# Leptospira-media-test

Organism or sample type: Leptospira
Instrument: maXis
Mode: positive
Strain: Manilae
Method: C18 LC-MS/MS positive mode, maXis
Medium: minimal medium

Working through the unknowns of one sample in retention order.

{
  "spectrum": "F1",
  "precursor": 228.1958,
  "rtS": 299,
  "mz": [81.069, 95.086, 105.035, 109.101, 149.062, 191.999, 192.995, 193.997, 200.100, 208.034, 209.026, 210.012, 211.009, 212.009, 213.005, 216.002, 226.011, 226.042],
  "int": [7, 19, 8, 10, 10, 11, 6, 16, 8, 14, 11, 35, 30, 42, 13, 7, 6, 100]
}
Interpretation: Best ion formula, uncertain: C13H26NO2+. The call may need more than this one scan.

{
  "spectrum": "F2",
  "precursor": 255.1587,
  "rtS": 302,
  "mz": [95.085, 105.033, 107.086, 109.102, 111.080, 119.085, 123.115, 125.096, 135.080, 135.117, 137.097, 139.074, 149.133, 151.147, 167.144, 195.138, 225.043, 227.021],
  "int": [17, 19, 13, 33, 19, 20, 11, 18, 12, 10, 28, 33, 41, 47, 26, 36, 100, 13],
  "label": ["C7H11+", "C7H5O+", "C8H11+", "C8H13+", "C7H11O+", "C9H11+", "", "C8H13O+", "C9H11O+", "C10H15+", "C9H13O+", "C8H11O2+", "C11H17+", "C11H19+", "C11H19O+ (loss of C3H4O3)", "C12H19O2+ (loss of C2H4O2)", "", ""]
}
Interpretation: Best ion formula, uncertain: C14H23O4+. (p = 0.55)

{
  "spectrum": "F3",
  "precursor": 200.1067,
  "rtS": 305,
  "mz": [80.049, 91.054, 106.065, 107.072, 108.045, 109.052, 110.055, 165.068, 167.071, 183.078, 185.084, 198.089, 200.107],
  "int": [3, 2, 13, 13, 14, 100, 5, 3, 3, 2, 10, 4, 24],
  "label": ["", "", "C7H8N+ (loss of C6H6O)", "", "C6H6NO+ (loss of C7H8)", "", "", "", "", "", "", "", "C13H14NO+ precursor"]
}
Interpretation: Tentatively 3-(4-methylanilino)phenol, Cc1ccc(Nc2cccc(O)c2)cc1 or a related isomer (C13H13NO, [M+H]+). (p = 0.50)

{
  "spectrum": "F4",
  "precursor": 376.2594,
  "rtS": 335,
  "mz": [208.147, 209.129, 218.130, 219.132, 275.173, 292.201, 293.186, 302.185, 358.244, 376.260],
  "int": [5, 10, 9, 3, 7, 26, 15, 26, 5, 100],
  "label": ["", "C11H17N2O2+", "C12H16N3O+", "", "C16H23N2O2+", "C16H26N3O2+ (loss of C5H8O)", "C16H25N2O3+ (loss of C5H9N)", "C17H24N3O2+ (loss of C4H10O)", "", "C21H34N3O3+ precursor"]
}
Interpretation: [M+H]+ of C21H33N3O3; best candidate, uncertain: CC(C)(C)C(=O)Nc1cc(NC(=O)C(C)(C)C)cc(NC(=O)C(C)(C)C)c1. (p = 0.69).
Chance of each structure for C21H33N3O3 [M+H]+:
  CC(C)(C)C(=O)Nc1cc(NC(=O)C(C)(C)C)cc(NC(=O)C(C)(C)C)c1: 69%
  none of these: 31%

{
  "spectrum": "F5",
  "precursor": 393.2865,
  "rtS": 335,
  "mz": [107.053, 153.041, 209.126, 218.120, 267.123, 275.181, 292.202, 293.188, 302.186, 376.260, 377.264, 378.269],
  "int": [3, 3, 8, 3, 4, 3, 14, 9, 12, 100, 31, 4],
  "label": ["", "", "", "", "", "", "C16H26N3O2+", "C16H25N2O3+", "", "C21H34N3O3+ (loss of NH3)", "", ""]
}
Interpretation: [M+NH4]+ of C21H33N3O3; best candidate, uncertain: CC(C)(C)C(=O)Nc1cc(NC(=O)C(C)(C)C)cc(NC(=O)C(C)(C)C)c1. (p = 0.67).
Chance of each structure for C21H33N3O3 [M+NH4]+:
  CC(C)(C)C(=O)Nc1cc(NC(=O)C(C)(C)C)cc(NC(=O)C(C)(C)C)c1: 67%
  N-[3,5-bis(2-methylbutanoylamino)phenyl]-2-methylbutanamide, CCC(C)C(=O)Nc1cc(NC(=O)C(C)CC)cc(NC(=O)C(C)CC)c1: 5%
  none of these: 28%

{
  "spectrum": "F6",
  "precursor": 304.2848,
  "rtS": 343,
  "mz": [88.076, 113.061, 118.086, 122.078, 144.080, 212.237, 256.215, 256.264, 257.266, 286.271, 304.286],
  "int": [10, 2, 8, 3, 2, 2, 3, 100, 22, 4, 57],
  "label": ["C4H10NO+", "", "C5H12NO2+", "", "", "", "", "C16H34NO+ (loss of CH4O2)", "", "", "C17H38NO3+ precursor"]
}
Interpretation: Tentatively N,N-bis(2-hydroxyethyl)tridecan-1-amine oxide, CCCCCCCCCCCCC[N+]([O-])(CCO)CCO or a related isomer (C17H37NO3, [M+H]+). Likely class: Organonitrogen compounds. (p = 0.68).
Chance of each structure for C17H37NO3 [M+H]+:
  N,N-bis(2-hydroxyethyl)tridecan-1-amine oxide, CCCCCCCCCCCCC[N+]([O-])(CCO)CCO: 68%
  none of these: 32%

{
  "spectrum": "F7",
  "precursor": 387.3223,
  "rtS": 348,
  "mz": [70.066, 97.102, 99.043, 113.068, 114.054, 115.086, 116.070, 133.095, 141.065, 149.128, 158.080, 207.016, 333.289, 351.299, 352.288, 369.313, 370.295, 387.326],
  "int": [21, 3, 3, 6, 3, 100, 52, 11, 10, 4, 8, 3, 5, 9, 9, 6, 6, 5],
  "label": ["C4H8N+", "", "", "", "", "C5H11N2O+", "C5H10NO2+", "", "C6H9N2O2+", "", "C7H12NO3+", "", "C21H37N2O+ (loss of 3 H2O)", "C21H39N2O2+ (loss of 2 H2O)", "", "C21H41N2O3+ (loss of H2O)", "C21H40NO4+ (loss of NH3)", ""]
}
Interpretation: Tentatively 3-hydroxyhexadecanoyl ornithine, CCCCCCCCCCCCCC(O)CC(=O)NC(CCCN)C(=O)O or a related isomer (C21H42N2O4, [M+H]+). (p = 0.60).
Chance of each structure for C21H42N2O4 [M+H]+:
  3-hydroxyhexadecanoyl ornithine, CCCCCCCCCCCCCC(O)CC(=O)NC(CCCN)C(=O)O: 60%
  none of these: 40%

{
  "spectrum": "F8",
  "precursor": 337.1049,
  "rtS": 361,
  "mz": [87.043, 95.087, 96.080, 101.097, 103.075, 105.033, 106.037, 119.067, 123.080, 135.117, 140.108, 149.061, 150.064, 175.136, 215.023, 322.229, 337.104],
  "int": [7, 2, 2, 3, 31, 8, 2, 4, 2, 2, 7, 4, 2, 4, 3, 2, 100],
  "label": ["C4H7O2+", "C7H11+", "", "C6H13O+", "C5H11O2+", "C7H5O+", "", "", "C8H11O+", "C10H15+", "", "C9H9O2+", "", "", "", "", "C18H18NaO5+ precursor"]
}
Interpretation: [M+Na]+ of C18H18O5; best candidate, uncertain: Diethylene glycol dibenzoate, O=C(OCCOCCOC(=O)c1ccccc1)c1ccccc1. (p = 0.62).
Chance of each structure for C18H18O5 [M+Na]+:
  Diethylene glycol dibenzoate, O=C(OCCOCCOC(=O)c1ccccc1)c1ccccc1: 62%
  none of these: 38%

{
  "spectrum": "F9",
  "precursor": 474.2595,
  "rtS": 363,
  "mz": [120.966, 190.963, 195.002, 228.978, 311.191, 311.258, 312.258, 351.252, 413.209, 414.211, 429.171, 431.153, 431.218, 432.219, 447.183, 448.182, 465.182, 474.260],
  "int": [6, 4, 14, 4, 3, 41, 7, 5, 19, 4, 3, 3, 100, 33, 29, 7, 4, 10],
  "label": ["", "", "C3H9NaO6P+", "", "", "", "", "C19H36NaO4+", "C19H35NaO6P+ (loss of C2H7NO)", "", "", "", "C19H37NaO7P+ (loss of C2H5N)", "", "", "", "", "C21H42NNaO7P+ precursor"]
}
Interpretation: A weak lead: LPE 16:1, C21H42NO7P, [M+Na]+. (p = 0.52)

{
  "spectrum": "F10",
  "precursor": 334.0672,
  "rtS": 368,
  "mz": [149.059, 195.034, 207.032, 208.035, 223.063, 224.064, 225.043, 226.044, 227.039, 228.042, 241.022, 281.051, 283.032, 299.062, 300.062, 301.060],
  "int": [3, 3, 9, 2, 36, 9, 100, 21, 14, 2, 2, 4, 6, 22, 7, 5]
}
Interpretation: Likely siloxane background ion. (p = 0.95)

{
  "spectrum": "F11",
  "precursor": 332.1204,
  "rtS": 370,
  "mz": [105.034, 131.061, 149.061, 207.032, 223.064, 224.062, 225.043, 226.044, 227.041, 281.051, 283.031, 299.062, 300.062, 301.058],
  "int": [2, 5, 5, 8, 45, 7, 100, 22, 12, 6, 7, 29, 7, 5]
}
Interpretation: Likely siloxane background ion. (p = 0.95)

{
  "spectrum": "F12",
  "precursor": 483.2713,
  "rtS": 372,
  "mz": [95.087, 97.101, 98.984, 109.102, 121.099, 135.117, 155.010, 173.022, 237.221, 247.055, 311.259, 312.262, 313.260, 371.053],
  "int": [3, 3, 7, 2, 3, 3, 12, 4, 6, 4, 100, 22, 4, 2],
  "label": ["", "", "H4O4P+", "", "", "", "C3H8O5P+", "", "C16H29O+", "", "C19H35O3+", "", "", ""]
}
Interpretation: A weak lead: LPG 16:1, C22H43O9P, [M+H]+. (p = 0.52)

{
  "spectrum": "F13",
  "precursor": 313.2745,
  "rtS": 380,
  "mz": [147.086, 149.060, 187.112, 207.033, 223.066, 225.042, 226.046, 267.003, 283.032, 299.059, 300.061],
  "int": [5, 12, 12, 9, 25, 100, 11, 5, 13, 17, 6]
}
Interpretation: Likely siloxane background ion. (p = 0.95)

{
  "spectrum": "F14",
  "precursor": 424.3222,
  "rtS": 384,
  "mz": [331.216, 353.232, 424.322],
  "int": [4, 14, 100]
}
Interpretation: Best ion formula, uncertain: C28H42NO2+. This scan alone may not settle the call. (p = 0.74).
Chance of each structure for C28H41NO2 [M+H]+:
  N-(4-decoxyphenyl)-1-(4-pentoxyphenyl)methanimine, CCCCCCCCCCOc1ccc(N=Cc2ccc(OCCCCC)cc2)cc1: 15%
  CCCCCCCCCCOc1ccc(C=Nc2ccc(OCC(C)CC)cc2)cc1: 5%
  none of these: 80%

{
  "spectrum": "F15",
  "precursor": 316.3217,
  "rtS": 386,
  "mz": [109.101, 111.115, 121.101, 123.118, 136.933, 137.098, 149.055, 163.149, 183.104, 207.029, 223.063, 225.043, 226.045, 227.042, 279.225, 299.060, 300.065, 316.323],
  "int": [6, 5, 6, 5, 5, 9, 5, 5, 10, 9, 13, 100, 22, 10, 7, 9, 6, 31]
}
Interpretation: Likely siloxane background ion. (p = 0.95)

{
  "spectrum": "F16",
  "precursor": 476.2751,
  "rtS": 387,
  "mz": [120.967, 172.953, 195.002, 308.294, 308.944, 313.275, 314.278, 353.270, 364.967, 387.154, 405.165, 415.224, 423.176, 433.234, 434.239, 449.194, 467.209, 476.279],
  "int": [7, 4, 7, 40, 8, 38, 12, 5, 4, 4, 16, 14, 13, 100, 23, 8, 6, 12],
  "label": ["", "", "C3H9NaO6P+", "", "", "C19H37O3+", "", "", "", "", "", "C19H37NaO6P+ (loss of C2H7NO)", "", "C19H39NaO7P+ (loss of C2H5N)", "", "", "", "C21H44NNaO7P+ precursor"]
}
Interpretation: A weak lead: LPE 16:0, C21H44NO7P, [M+Na]+. (p = 0.56)

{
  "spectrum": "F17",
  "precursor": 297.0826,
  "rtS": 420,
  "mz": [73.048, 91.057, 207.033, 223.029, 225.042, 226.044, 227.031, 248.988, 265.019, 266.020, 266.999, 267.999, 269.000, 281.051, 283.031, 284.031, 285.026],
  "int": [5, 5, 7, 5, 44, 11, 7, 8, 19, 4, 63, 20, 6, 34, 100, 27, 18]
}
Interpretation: Likely siloxane background ion. This scan alone may not settle the call. (p = 0.93)

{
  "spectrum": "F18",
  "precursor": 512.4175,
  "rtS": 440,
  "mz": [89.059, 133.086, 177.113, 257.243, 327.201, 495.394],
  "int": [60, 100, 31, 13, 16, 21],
  "label": ["C4H9O2+", "C6H13O3+", "C8H17O4+", "", "C14H31O8+", ""]
}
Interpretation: Tentatively Dodecylheptaglycol, CCCCCCCCCCCCOCCOCCOCCOCCOCCOCCOCCO or a related isomer (C26H54O8, [M+NH4]+). Likely class: Organooxygen compounds. This scan alone may not settle the call. (p = 0.53).
Chance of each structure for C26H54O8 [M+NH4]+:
  Dodecylheptaglycol, CCCCCCCCCCCCOCCOCCOCCOCCOCCOCCOCCO: 53%
  none of these: 47%

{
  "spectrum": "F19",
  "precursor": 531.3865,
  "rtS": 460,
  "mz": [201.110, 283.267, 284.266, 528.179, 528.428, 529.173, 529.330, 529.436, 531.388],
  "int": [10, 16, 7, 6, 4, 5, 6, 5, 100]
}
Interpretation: The ion is C27H56NaO8+. Another ion of the same compound would help confirm this.

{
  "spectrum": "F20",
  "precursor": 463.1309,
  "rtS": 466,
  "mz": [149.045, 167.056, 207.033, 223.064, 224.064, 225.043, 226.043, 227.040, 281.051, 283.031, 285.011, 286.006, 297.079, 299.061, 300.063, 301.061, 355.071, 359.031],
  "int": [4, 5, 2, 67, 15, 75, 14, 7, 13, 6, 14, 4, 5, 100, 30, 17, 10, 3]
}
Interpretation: Formula: undetermined. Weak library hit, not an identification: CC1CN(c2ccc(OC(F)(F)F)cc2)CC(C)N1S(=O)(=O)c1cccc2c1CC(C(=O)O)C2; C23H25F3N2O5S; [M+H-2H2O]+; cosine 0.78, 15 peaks.

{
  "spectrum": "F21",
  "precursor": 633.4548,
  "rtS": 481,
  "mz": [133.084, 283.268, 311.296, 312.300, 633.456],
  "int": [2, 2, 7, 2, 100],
  "label": ["", "", "C20H39O2+", "", "C34H65O10+ precursor"]
}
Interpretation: Best ion formula, uncertain: C34H65O10+. This scan alone may not settle the call. (p = 0.73).
Chance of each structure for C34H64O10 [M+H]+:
  CCCCCCCCCCCCCCCCCC(=O)OCCOCCOCCOCCOCCOC(=O)CCCCC(=O)O: 21%
  none of these: 79%

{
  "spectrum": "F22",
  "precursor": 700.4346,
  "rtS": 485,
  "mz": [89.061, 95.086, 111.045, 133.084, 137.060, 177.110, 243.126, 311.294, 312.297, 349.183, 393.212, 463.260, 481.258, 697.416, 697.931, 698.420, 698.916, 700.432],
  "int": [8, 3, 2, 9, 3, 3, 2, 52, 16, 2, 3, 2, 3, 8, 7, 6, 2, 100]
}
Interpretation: Fragments with one fitting formula: 95.086 C7H11+, 89.061 C4H9O2+. Formula: undetermined. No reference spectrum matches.

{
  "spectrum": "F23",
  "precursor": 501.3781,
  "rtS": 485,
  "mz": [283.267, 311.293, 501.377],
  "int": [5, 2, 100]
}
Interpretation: Best ion formula, uncertain: C28H53O7+. This scan alone may not settle the call.

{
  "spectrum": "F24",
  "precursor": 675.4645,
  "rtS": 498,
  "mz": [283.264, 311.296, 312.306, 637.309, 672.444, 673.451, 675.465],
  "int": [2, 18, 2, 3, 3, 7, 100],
  "label": ["C18H35O2+", "C20H39O2+", "", "", "", "", "C34H68NaO11+ precursor"]
}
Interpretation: Tentatively CCCCCCCCCCCCCCCC(=O)OCCOCCOCCOCCOCCOCCOCCOCCOCCO or a related isomer (C34H68O11, [M+Na]+). Another ion of the same compound would help confirm this. (p = 0.56)

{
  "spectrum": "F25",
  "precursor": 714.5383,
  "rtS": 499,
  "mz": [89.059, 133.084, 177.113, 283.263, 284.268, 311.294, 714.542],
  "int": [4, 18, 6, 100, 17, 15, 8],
  "label": ["C4H9O2+", "C6H13O3+", "C8H17O4+", "C18H35O2+", "", "C20H39O2+", "C36H76NO12+ precursor"]
}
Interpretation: [M+NH4]+ of C36H72O12; probably CCCCCCCCCCCCCCCC(=O)OCCOCCOCCOCCOCCOCCOCCOCCOCCOCCO or a near isomer. (p = 0.73).
Chance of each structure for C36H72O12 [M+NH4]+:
  CCCCCCCCCCCCCCCC(=O)OCCOCCOCCOCCOCCOCCOCCOCCOCCOCCO: 73%
  none of these: 27%
